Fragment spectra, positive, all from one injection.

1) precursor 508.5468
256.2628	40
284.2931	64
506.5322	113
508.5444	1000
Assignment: The ion is C34H70NO+. Observed at 9.7 min.

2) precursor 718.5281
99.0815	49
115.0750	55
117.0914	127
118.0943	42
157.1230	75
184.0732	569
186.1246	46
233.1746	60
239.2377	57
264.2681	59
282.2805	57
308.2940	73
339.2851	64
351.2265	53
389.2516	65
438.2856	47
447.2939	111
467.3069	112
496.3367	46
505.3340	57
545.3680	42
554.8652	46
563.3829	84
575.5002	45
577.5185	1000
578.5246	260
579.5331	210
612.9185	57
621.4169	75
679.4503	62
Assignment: By mass alone: 157.1230 C9H17O2+, 117.0914 C6H13O2+. No confident formula. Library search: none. Observed at 9.9 min.

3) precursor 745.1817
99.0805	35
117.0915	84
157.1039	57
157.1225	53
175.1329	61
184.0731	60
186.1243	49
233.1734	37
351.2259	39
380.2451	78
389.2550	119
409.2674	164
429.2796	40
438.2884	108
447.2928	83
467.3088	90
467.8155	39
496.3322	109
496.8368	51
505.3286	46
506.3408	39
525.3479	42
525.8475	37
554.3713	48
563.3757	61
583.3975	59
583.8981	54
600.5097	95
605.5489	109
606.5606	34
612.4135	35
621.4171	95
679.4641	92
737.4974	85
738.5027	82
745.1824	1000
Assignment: By mass alone: 157.1225 C9H17O2+, 117.0915 C6H13O2+, 99.0805 C6H11O+. No confident formula. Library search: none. Observed at 10.5 min.

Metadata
Source given for the study: food metagenome
MS platform: maXis
Preparation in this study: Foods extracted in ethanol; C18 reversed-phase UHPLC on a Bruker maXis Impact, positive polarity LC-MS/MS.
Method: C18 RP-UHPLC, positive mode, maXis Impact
Dose: 1x dilution
Extract: ethanol
Material: food
Data set: FOOD Project - Plate 1
